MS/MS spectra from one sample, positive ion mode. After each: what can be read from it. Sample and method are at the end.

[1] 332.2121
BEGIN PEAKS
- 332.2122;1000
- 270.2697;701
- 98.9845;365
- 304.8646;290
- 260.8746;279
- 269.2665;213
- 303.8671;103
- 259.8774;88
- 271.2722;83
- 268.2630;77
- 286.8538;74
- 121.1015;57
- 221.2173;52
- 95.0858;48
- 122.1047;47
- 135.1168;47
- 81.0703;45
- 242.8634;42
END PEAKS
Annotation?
By mass alone: 135.1168 C10H15+, 121.1015 C9H13+, 95.0858 C7H11+, 81.0703 C6H9+. Retention 23.1 min.

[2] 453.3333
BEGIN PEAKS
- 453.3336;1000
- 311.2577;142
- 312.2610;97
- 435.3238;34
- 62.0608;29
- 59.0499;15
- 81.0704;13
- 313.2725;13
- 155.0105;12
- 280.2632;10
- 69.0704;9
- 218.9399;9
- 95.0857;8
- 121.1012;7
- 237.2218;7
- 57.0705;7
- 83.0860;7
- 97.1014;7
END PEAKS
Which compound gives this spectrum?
Precursor loses H2O to 435.3238. By mass alone: 121.1012 C9H13+, 97.1014 C7H13+, 95.0857 C7H11+, 83.0860 C6H11+, 81.0704 C6H9+, 69.0704 C5H9+, 62.0608 C2H8NO+, 57.0705 C4H9+. Retention 23.2 min.

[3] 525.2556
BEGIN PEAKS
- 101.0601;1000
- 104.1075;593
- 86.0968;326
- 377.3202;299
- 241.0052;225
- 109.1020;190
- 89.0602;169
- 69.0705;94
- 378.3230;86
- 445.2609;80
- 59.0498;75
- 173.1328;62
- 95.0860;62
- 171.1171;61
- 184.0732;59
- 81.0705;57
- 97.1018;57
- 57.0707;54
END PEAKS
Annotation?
By mass alone: 173.1328 C13H17+, 171.1171 C13H15+, 109.1020 C8H13+, 104.1075 C5H14NO+, 101.0601 C5H9O2+, 97.1018 C7H13+, 95.0860 C7H11+, 89.0602 C4H9O2+, 86.0968 C5H12N+, 81.0705 C6H9+, 69.0705 C5H9+, 59.0498 C3H7O+. Candidate ion formulas, none certain: C24H37N4O9+ 0.14. Retention 22.3 min.

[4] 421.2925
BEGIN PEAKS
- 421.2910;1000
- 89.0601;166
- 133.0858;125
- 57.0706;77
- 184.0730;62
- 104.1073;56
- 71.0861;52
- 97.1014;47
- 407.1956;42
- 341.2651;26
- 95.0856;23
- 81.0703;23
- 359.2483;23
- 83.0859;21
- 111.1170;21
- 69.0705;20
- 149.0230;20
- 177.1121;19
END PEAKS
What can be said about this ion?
By mass alone: 111.1170 C8H15+, 104.1073 C5H14NO+, 97.1014 C7H13+, 95.0856 C7H11+, 89.0601 C4H9O2+, 83.0859 C6H11+, 81.0703 C6H9+, 71.0861 C5H11+, 69.0705 C5H9+, 57.0706 C4H9+. Retention 23.6 min.

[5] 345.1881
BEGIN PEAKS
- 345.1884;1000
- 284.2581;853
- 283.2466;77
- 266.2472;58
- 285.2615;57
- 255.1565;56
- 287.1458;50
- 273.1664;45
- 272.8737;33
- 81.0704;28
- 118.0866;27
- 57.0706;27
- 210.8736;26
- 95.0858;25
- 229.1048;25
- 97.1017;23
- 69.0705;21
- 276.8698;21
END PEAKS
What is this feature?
Ion formula probably C15H30NaO7+. This spectrum alone may not be enough to confirm it. Retention 22.7 min.

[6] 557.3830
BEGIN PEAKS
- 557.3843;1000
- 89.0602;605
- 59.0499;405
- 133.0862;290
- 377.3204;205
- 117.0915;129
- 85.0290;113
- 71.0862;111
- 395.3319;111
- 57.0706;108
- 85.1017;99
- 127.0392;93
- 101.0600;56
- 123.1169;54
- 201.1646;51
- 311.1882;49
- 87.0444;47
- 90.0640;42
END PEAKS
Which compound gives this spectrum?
Ion formula probably C34H53O6+. Confidence 0.60. Retention 23.1 min.
Annotated peaks: 557.3843 precursor; 395.3319 C28H43O+; 377.3204 C28H41+; 201.1646 C15H21+; 127.0392 C6H7O3+; 123.1169 C9H15+; 117.0915 C6H13O2+; 101.0600 C5H9O2+; 87.0444 C4H7O2+; 85.1017 C6H13+; 85.0290 C4H5O2+; 71.0862 C5H11+; 59.0499 C3H7O+; 57.0706 C4H9+

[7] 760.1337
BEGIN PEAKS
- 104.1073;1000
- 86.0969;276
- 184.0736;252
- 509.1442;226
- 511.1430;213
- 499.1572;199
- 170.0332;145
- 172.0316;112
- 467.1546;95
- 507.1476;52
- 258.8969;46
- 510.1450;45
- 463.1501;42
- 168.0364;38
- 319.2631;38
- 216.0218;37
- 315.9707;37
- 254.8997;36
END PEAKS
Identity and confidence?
By mass alone: 104.1073 C5H14NO+, 86.0969 C5H12N+. Retention 22.0 min.

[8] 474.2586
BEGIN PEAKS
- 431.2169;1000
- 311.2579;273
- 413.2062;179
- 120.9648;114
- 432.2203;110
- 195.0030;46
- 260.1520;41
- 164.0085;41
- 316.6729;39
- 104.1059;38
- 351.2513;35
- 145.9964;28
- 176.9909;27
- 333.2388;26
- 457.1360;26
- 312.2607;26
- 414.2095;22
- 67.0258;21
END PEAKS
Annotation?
Tentatively the lipid LPE 16:1 (C21H42NO7P, [M+Na]+). Confidence 0.52. Retention 22.5 min.
Annotated peaks: 431.2169 C19H37NaO7P+ (loss of C2H5N); 413.2062 C19H35NaO6P+ (loss of C2H7NO); 311.2579 C19H35O3+; 195.0030 C3H9NaO6P+; 164.0085 C2H8NNaO4P+

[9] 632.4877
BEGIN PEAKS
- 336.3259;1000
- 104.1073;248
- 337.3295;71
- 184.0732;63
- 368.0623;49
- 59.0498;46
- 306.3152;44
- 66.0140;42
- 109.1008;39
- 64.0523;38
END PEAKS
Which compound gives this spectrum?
Candidate ion formulas, none certain: C38H66NO6+ 0.52. Assuming C38H66NO6+: peaks explained: 336.3259 C22H42NO+, 59.0498 C3H7O+. Retention 22.6 min.

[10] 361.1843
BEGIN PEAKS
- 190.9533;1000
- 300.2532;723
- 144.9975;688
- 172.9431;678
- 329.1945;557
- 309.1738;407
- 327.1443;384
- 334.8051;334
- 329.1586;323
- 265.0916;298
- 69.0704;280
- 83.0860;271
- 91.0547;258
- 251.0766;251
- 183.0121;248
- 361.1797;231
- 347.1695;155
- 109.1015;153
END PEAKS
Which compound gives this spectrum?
Precursor loses CH4O to 329.1586. By mass alone: 109.1015 C8H13+, 91.0547 C7H7+, 83.0860 C6H11+, 69.0704 C5H9+. Retention 22.5 min.

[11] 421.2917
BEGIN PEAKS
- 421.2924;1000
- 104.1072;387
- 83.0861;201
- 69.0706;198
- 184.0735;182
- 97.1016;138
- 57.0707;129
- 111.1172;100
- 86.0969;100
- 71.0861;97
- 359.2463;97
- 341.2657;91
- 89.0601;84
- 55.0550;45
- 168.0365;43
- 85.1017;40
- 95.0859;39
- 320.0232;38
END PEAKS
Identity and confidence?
By mass alone: 111.1172 C8H15+, 104.1072 C5H14NO+, 97.1016 C7H13+, 95.0859 C7H11+, 89.0601 C4H9O2+, 86.0969 C5H12N+, 85.1017 C6H13+, 83.0861 C6H11+, 71.0861 C5H11+, 69.0706 C5H9+, 55.0550 C4H7+. Retention 22.0 min.

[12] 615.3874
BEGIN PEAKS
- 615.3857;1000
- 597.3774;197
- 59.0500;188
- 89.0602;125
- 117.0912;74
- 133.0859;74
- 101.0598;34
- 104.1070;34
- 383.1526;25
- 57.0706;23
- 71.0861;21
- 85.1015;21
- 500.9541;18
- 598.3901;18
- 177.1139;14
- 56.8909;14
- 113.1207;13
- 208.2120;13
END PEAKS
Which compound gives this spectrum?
Ion formula probably C34H56NaO8+. Confidence 0.66. Retention 23.1 min.
Annotated peaks: 615.3857 precursor; 597.3774 C34H54NaO7+ (loss of H2O); 117.0912 C6H13O2+; 101.0598 C5H9O2+; 85.1015 C6H13+; 71.0861 C5H11+; 59.0500 C3H7O+; 57.0706 C4H9+

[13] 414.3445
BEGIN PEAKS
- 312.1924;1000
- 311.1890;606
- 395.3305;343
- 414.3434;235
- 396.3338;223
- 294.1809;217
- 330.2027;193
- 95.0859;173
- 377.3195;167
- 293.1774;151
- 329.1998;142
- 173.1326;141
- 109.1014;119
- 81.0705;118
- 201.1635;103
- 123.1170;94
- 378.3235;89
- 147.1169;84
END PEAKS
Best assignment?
By mass alone: 173.1326 C13H17+, 147.1169 C11H15+, 123.1170 C9H15+, 109.1014 C8H13+, 95.0859 C7H11+, 81.0705 C6H9+. Retention 23.1 min.

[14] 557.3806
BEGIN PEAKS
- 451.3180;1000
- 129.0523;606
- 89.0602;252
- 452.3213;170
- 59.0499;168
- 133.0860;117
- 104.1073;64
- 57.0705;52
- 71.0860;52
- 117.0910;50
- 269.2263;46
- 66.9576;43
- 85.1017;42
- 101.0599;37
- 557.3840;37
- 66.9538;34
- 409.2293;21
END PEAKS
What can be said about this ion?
By mass alone: 133.0860 C6H13O3+, 104.1073 C5H14NO+, 89.0602 C4H9O2+, 71.0860 C5H11+, 59.0499 C3H7O+, 57.0705 C4H9+. Retention 22.5 min.

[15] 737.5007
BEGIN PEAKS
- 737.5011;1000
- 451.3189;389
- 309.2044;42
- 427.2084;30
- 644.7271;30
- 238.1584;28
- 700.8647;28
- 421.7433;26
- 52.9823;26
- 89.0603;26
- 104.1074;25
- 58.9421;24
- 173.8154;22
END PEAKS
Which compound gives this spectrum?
By mass alone: 104.1074 C5H14NO+, 89.0603 C4H9O2+. Retention 22.6 min.

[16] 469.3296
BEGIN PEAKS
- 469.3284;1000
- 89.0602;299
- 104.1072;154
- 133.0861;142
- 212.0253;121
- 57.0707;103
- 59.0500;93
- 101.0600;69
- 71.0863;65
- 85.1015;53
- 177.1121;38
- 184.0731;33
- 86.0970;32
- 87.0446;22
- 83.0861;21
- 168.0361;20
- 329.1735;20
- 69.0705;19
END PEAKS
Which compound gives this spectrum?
By mass alone: 133.0861 C6H13O3+, 104.1072 C5H14NO+, 101.0600 C5H9O2+, 89.0602 C4H9O2+, 87.0446 C4H7O2+, 86.0970 C5H12N+, 85.1015 C6H13+, 83.0861 C6H11+, 71.0863 C5H11+, 69.0705 C5H9+. Candidate ion formulas, none certain: C22H49N2O6S+ 0.32. Retention 21.9 min.

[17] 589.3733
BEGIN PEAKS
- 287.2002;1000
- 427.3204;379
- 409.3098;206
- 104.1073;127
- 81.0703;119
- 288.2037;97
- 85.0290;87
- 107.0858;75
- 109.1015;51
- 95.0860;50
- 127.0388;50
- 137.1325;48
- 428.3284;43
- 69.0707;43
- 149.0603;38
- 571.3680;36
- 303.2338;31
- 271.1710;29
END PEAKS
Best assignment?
C34H53O8+; most likely C34H52O8 as [M+H]+. No structure assigned. Retention 23.6 min.

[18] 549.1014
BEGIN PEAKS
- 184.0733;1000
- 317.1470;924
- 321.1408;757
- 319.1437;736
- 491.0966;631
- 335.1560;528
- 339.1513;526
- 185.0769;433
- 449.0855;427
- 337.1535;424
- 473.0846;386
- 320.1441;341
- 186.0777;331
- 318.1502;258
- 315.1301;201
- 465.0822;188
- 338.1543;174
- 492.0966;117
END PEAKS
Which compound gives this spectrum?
No confident match or formula. Retention 23.2 min.

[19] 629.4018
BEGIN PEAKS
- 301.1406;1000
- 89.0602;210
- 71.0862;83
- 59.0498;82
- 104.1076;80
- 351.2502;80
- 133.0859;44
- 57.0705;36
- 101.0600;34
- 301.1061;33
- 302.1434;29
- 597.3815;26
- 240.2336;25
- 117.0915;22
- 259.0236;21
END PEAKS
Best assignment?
By mass alone: 104.1076 C5H14NO+, 89.0602 C4H9O2+, 71.0862 C5H11+, 59.0498 C3H7O+. Retention 23.3 min.

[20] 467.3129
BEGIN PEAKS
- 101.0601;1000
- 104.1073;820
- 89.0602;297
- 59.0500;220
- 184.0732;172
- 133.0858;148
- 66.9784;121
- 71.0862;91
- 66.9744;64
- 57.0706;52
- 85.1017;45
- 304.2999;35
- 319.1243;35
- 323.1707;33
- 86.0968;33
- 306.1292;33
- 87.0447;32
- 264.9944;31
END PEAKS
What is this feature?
Ion formula probably C23H48O7P+. This spectrum alone may not be enough to confirm it. Confidence 0.56. Retention 22.7 min.
Annotated peaks: 184.0732 C9H12O4+•; 133.0858 C6H13O3+; 101.0601 C5H9O2+; 89.0602 C4H9O2+; 85.1017 C6H13+; 71.0862 C5H11+; 59.0500 C3H7O+; 57.0706 C4H9+

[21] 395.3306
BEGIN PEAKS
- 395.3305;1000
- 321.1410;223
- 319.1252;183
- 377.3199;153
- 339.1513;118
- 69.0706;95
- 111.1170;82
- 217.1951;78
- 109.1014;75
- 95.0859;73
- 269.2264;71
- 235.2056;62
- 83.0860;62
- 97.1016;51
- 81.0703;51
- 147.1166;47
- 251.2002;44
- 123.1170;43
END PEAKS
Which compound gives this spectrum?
Ion formula probably C28H43O+. Likely class: Steroids and steroid derivatives. Confidence 0.59. Retention 23.2 min.
Structure candidates for C28H42O [M+H]+, most likely first: ergosta-5,7,22,24(28)-tetraen-3beta-ol, C=C(C=CC(C)C1CCC2C3=CC=C4CC(O)CCC4(C)C3CCC21C)C(C)C, p=14%; C=C(C=CC(C)C1CCC2C3=C(CCC21C)C1(C)CCC(O)CC1=CC3)C(C)C, p=7%; C=C1CCC(C)CC1=CC=C1CCCC2(C)C1CCC2C(C)C=CC(O)C1CC1, p=6%; C=C1CCC(C(C)=O)CC1=CC=C1CCCC2(C)C1CCC2C(C)C=CC(C)C, p=5%; C=C1CCC(O)=CC1=CC=C1CCCC2(C)C1CCC2C(C)C=CC(C)C(C)C, p=4%; something else, p=64%
Annotated peaks: 395.3305 precursor; 377.3199 C28H41+ (loss of H2O); 269.2264 C20H29+; 235.2056 C16H27O+; 217.1951 C16H25+; 147.1166 C11H15+; 123.1170 C9H15+; 111.1170 C8H15+; 109.1014 C8H13+; 97.1016 C7H13+; 95.0859 C7H11+; 83.0860 C6H11+; 81.0703 C6H9+; 69.0706 C5H9+

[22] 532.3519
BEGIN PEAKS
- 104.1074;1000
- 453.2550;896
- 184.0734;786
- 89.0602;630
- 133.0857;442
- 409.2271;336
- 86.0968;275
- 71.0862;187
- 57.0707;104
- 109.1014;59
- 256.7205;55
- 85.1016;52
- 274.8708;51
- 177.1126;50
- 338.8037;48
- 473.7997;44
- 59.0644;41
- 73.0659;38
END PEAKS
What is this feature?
By mass alone: 109.1014 C8H13+, 104.1074 C5H14NO+, 89.0602 C4H9O2+, 86.0968 C5H12N+, 85.1016 C6H13+, 71.0862 C5H11+. Retention 21.8 min.

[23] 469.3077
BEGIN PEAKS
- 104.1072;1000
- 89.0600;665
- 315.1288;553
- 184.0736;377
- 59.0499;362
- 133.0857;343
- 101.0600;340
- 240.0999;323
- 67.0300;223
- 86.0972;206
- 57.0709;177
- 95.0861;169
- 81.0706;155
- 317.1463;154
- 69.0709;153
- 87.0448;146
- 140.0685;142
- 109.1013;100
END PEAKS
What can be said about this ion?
By mass alone: 109.1013 C8H13+, 104.1072 C5H14NO+, 101.0600 C5H9O2+, 95.0861 C7H11+, 89.0600 C4H9O2+, 87.0448 C4H7O2+, 86.0972 C5H12N+, 81.0706 C6H9+, 59.0499 C3H7O+. Retention 23.2 min.

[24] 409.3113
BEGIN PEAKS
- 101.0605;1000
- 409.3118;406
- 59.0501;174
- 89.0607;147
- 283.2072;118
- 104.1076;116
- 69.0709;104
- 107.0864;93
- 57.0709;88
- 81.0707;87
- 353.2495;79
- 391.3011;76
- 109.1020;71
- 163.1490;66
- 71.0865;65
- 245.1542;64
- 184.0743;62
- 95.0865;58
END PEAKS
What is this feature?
Ion formula probably C28H41O2+. Confidence 0.59. Retention 21.8 min.
Annotated peaks: 409.3118 precursor; 391.3011 C28H39O+ (loss of H2O); 353.2495 C24H33O2+ (loss of C4H8); 283.2072 C20H27O+; 245.1542 C16H21O2+; 163.1490 C12H19+; 109.1020 C8H13+; 107.0864 C8H11+; 101.0605 C5H9O2+; 95.0865 C7H11+; 81.0707 C6H9+; 71.0865 C5H11+; 69.0709 C5H9+; 59.0501 C3H7O+; 57.0709 C4H9+

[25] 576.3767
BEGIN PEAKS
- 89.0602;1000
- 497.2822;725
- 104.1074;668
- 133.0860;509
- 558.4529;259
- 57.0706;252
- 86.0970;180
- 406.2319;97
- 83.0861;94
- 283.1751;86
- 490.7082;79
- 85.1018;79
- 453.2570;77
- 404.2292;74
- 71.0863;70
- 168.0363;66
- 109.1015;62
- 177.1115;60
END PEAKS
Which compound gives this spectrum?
By mass alone: 133.0860 C6H13O3+, 109.1015 C8H13+, 104.1074 C5H14NO+, 89.0602 C4H9O2+, 86.0970 C5H12N+, 85.1018 C6H13+, 83.0861 C6H11+, 71.0863 C5H11+, 57.0706 C4H9+. Retention 22.3 min.

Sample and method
Sample origin: Bathymodiolus azoricus
MS platform: Q Exactive
Study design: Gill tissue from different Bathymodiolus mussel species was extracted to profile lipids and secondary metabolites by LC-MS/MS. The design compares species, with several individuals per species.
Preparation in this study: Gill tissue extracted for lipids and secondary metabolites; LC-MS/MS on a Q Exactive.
Material: gill tissue
Data set: Bathymodiolus comp
